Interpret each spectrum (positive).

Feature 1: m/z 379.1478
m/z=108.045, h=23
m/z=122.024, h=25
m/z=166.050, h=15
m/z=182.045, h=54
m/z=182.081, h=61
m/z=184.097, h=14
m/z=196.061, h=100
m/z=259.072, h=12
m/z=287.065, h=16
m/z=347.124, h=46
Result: Tentative composition C18H23N2O7+. This scan alone may not settle the call. Confidence 0.63. tR 3.4 min.
Peaks: 347.124 C17H19N2O6+ (CH4O lost) | 259.072 C13H11N2O4+ | 196.061 C9H10NO4+ | 184.097 C9H14NO3+ | 182.081 C9H12NO3+ | 182.045 C8H8NO4+ | 166.050 C8H8NO3+ | 122.024 C6H4NO2+ | 108.045 C6H6NO+

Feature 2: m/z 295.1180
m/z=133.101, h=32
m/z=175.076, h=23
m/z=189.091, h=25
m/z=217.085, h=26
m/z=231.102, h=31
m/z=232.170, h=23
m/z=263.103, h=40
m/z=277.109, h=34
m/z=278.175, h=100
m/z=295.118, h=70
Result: Tentative composition C15H19O6+. Confidence 0.75. tR 3.1 min.
Peaks: 295.118 precursor | 277.109 C15H17O5+ (H2O lost) | 231.102 C14H15O3+ (CH2O2 + H2O lost) | 175.076 C11H11O2+ | 133.101 C10H13+

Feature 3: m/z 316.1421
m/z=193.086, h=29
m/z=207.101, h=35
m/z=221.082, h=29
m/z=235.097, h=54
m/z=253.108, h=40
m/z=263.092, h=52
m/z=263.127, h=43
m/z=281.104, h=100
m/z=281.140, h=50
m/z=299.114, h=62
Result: Unassigned. tR 3.1 min.

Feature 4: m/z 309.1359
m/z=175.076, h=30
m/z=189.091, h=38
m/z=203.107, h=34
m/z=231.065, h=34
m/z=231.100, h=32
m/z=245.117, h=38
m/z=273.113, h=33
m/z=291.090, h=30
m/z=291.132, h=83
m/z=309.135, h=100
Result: Likely calcium adduct ion: CaC13H26O4Na+. Confidence 0.61. tR 3.2 min.

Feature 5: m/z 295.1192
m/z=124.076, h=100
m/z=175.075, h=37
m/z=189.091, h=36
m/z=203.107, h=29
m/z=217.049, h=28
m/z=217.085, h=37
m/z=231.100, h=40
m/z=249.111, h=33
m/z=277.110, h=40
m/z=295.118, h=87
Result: Likely calcium adduct ion: CaC12H24O4Na+. Confidence 0.55. tR 3.1 min.

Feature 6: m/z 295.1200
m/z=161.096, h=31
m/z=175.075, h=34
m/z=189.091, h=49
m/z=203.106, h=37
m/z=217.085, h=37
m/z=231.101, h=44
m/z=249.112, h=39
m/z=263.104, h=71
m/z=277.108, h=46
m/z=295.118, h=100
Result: Tentative composition C15H19O6+. Confidence 0.79. tR 3.2 min.
Peaks: 295.118 precursor | 277.108 C15H17O5+ (H2O lost) | 249.112 C14H17O4+ (CH2O2 lost) | 231.101 C14H15O3+ (CH2O2 + H2O lost) | 217.085 C13H13O3+ (C2H6O3 lost) | 203.106 C13H15O2+ (C2H4O4 lost) | 189.091 C12H13O2+ | 175.075 C11H11O2+ | 161.096 C11H13O+

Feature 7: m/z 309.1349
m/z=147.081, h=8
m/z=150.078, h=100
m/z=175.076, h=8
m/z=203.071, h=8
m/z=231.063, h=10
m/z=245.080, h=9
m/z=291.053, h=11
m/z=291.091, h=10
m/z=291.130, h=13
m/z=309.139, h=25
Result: Tentative composition C16H21O6+. Much of the strong signal is not assigned to this ion. tR 3.0 min.

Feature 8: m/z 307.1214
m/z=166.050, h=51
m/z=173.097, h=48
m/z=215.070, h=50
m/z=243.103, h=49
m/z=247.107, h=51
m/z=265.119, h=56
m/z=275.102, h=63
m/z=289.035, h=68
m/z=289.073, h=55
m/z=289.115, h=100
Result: Unassigned. tR 3.1 min.

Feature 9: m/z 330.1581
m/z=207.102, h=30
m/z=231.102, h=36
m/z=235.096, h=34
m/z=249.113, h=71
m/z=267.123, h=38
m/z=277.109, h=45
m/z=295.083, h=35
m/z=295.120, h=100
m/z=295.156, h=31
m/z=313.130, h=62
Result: Unknown. tR 3.2 min.

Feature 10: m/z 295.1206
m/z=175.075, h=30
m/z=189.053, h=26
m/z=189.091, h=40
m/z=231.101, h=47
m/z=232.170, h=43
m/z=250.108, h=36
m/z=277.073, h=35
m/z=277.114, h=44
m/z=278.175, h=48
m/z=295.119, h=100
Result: Reads as metal adduct ion. Confidence 0.61. tR 3.0 min.

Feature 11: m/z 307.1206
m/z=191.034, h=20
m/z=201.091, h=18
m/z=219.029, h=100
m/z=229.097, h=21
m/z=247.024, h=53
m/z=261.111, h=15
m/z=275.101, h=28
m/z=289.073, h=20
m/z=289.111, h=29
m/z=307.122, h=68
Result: Losses from the precursor: H2O to 289.111. tR 3.3 min.

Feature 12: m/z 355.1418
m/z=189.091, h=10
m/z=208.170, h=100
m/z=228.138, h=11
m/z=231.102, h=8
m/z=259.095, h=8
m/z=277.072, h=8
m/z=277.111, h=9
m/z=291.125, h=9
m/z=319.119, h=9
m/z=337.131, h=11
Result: Likely calcium adduct ion: CaC14H25N3O5+. Confidence 0.54. tR 3.3 min.

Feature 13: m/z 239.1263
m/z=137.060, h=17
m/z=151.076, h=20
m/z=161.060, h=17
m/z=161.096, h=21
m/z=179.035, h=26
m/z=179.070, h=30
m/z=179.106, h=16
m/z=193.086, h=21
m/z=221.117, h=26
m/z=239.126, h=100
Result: Tentative composition C11H20NaO4+. The call may need more than this one scan. Confidence 0.64. tR 3.2 min.
Peaks: 239.126 precursor | 221.117 C11H18NaO3+ (H2O lost) | 161.096 C11H13O+ (H7NaO3 lost) | 151.076 C9H11O2+ (C2H9NaO2 lost) | 137.060 C8H9O2+

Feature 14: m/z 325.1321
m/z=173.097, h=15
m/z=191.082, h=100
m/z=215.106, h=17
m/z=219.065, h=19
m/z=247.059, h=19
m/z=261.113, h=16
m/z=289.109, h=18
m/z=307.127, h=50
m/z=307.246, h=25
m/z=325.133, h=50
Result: Likely calcium adduct ion: CaC10H26N4O3Cl+. Confidence 0.52. tR 3.0 min.

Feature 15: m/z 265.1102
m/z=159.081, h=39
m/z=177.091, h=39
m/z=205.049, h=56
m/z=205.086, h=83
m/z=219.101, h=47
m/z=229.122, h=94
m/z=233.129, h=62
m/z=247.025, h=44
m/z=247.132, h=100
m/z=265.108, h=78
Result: Not annotated. tR 3.3 min.

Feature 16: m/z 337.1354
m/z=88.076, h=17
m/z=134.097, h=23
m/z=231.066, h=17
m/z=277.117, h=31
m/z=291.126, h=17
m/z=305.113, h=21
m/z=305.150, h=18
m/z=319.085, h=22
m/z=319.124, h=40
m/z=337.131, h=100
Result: Likely calcium adduct ion: CaC17H24NO2Na+. Confidence 0.63. tR 3.1 min.

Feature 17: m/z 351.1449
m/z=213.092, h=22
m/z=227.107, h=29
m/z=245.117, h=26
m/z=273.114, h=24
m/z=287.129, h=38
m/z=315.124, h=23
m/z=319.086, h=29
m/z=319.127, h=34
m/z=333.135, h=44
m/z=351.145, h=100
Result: Tentative composition C18H23O7+. Confidence 0.82. tR 3.4 min.
Peaks: 351.145 precursor | 333.135 C18H21O6+ (H2O lost) | 315.124 C18H19O5+ (2 H2O lost) | 287.129 C17H19O4+ (CH2O2 + H2O lost) | 273.114 C16H17O4+ (C2H6O3 lost) | 227.107 C15H15O2+ | 213.092 C14H13O2+

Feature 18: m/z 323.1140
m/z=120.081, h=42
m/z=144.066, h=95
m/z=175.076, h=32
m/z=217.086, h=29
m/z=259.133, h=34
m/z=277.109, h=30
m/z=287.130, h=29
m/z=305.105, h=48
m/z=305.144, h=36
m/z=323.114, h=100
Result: Losses from the precursor: H2O to 305.105, CH2O2 to 277.109. Ranked ion formulas (unconfirmed): C17H15N4O3+ (76% of fragment height). The first would be C17H14N4O3 as [M+H]+. Assuming C17H15N4O3+: assigned ions: 305.105 C17H13N4O2+, 277.109 C16H13N4O+, 175.076 C11H11O2+, 120.081 C8H10N+. tR 3.3 min.

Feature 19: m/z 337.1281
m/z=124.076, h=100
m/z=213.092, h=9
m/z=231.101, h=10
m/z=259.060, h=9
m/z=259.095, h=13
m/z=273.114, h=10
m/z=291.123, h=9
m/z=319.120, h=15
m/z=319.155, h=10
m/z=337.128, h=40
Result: The ion is C17H21O7+. This scan alone may not settle the call. tR 3.4 min.

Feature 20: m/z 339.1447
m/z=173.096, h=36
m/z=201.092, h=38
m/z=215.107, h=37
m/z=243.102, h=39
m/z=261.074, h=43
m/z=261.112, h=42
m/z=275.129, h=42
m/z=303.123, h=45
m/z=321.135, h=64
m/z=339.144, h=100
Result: Likely formula C17H22O7 ([M+H]+, ion C17H23O7+). Confidence 0.84. tR 3.4 min.
Peaks: 339.144 precursor | 321.135 C17H21O6+ (H2O lost) | 303.123 C17H19O5+ (2 H2O lost) | 275.129 C16H19O4+ (CH2O2 + H2O lost) | 261.112 C15H17O4+ (C2H6O3 lost) | 243.102 C15H15O3+ (C2H8O4 lost) | 215.107 C14H15O2+ | 201.092 C13H13O2+ | 173.096 C12H13O+

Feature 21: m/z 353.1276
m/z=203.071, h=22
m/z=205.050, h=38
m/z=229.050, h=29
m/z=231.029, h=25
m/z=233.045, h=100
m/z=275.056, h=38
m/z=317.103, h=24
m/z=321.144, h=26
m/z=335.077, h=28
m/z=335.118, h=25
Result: Reads as metal adduct ion. Confidence 0.61. tR 3.0 min.

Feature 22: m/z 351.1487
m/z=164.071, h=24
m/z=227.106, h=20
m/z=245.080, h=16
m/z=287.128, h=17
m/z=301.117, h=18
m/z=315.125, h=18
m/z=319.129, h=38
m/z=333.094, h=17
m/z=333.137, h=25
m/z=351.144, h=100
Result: Not annotated. tR 3.3 min.

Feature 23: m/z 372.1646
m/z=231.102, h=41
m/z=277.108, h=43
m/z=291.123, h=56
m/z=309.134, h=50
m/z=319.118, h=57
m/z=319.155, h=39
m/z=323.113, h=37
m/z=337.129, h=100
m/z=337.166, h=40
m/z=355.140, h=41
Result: Likely calcium adduct ion: CaC17H31NO3Cl+. Confidence 0.57. tR 3.4 min.

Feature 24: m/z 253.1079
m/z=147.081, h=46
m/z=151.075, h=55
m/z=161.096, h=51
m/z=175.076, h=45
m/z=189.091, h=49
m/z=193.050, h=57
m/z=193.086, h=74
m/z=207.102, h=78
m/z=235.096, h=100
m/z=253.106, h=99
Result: Losses from the precursor: CH2O2 to 207.102, CH2O2 + H2O to 189.091. Ranked ion formulas (unconfirmed): C13H17O5+ (95% of fragment height). The first would be C13H16O5 as [M+H]+. Assuming C13H17O5+: main product ions: 235.096 C13H15O4+, 207.102 C12H15O3+, 193.086 C11H13O3+, 193.050 C10H9O4+, 189.091 C12H13O2+, 175.076 C11H11O2+, 161.096 C11H13O+, 151.075 C9H11O2+, 147.081 C10H11O+. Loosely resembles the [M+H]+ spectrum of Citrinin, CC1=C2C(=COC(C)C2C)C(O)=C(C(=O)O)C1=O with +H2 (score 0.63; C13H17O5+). tR 3.3 min.

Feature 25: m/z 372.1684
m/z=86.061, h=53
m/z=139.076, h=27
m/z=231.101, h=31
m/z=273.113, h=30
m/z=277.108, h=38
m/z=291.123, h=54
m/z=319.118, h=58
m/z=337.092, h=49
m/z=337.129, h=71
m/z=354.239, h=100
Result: Reads as metal adduct ion. Confidence 0.59. tR 3.1 min.

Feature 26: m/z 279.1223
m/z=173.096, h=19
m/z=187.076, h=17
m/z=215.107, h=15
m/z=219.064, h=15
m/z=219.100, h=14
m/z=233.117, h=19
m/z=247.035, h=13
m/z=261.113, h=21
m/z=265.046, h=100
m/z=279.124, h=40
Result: The ion is C15H19O5+. Confidence 1.00. tR 3.4 min.
Peaks: 279.124 precursor | 261.113 C15H17O4+ (H2O lost) | 233.117 C14H17O3+ (CH2O2 lost) | 215.107 C14H15O2+ (CH2O2 + H2O lost) | 187.076 C12H11O2+ (C3H8O3 lost) | 173.096 C12H13O+

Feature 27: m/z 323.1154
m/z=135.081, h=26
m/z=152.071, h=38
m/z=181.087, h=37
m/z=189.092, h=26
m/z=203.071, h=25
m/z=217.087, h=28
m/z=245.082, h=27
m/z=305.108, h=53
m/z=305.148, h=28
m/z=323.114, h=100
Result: Ranked ion formulas (unconfirmed): C16H20ClN2O3+ (81% of fragment height). The first would be C16H19ClN2O3 as [M+H]+. Assuming C16H20ClN2O3+: peaks explained: 305.108 C16H18ClN2O2+, 217.087 C13H13O3+, 203.071 C12H11O3+, 189.092 C12H13O2+, 181.087 C10H13O3+, 152.071 C8H10NO2+, 135.081 C9H11O+. tR 3.0 min.

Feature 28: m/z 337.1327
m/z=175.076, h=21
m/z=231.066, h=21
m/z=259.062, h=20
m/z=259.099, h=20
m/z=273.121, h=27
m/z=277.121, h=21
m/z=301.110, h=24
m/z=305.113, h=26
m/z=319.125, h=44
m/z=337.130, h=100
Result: No annotation. tR 3.2 min.

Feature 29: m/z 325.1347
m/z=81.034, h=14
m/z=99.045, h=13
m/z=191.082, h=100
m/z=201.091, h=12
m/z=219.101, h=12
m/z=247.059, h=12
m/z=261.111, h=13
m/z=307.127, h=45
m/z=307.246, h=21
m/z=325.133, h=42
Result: Likely calcium adduct ion: CaC10H27N3O4S+. Confidence 0.59. tR 3.0 min.

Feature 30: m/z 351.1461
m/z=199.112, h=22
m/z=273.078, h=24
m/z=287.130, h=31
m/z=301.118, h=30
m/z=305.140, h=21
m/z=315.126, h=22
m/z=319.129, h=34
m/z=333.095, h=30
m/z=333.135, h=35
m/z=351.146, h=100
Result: Likely formula C18H22O7 ([M+H]+, ion C18H23O7+). This scan alone may not settle the call. Confidence 0.81. tR 3.3 min.
Peaks: 351.146 precursor | 333.135 C18H21O6+ (H2O lost) | 315.126 C18H19O5+ (2 H2O lost) | 305.140 C17H21O5+ (CH2O2 lost) | 287.130 C17H19O4+ (CH2O2 + H2O lost) | 273.078 C15H13O5+ (C3H10O2 lost) | 199.112 C14H15O+
Candidates for C18H22O7 [M+H]+, with the chance of each: 0.05 CCc1oc(=O)cc2c1CC1OC(=O)C3(C)C(O)C(O)C(O)C2(C)C13 | 0.04 CC(C)c1oc(=O)cc2c1C(O)C1OC(=O)C3CC(O)C(O)C2(C)C31 | 0.03 CC1C(=O)OC2CC34C5CC(C(C)(C)C)C3C(=O)OC4(C(=O)O5)C21O | 0.88 something else

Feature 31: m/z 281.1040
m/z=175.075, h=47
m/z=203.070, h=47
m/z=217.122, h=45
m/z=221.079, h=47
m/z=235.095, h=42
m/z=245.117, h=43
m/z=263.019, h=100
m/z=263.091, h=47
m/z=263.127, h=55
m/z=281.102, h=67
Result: The ion is C14H17O6+. Confidence 0.94. tR 3.2 min.
Peaks: 281.102 precursor | 203.070 C12H11O3+ (C2H6O3 lost) | 175.075 C11H11O2+

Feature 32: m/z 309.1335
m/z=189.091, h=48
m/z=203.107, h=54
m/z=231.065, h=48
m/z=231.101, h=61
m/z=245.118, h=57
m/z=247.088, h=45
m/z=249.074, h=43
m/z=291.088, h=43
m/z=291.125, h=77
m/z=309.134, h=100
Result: Likely calcium adduct ion: CaC13H26O4Na+. Confidence 0.61. tR 3.4 min.

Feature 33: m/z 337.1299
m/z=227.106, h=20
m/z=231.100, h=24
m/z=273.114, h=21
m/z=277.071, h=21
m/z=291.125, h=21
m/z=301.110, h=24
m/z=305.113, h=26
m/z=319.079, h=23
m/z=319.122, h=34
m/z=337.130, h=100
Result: Likely calcium adduct ion: CaC14H26O5Na+. Confidence 0.55. tR 3.2 min.

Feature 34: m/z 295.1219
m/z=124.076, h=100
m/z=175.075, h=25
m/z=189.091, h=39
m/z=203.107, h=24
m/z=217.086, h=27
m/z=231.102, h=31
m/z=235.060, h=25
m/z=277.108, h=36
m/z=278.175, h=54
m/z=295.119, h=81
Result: Likely calcium adduct ion: CaC12H24O4Na+. Confidence 0.55. tR 3.1 min.

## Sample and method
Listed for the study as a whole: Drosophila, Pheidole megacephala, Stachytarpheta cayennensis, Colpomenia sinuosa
Instrument: Q Exactive
Method: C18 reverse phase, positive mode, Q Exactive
Extract: methanol (100%)
Latitude and longitude as deposited: 21.62 N, 158.01 W
Material: seawater dissolved organic matter
Title: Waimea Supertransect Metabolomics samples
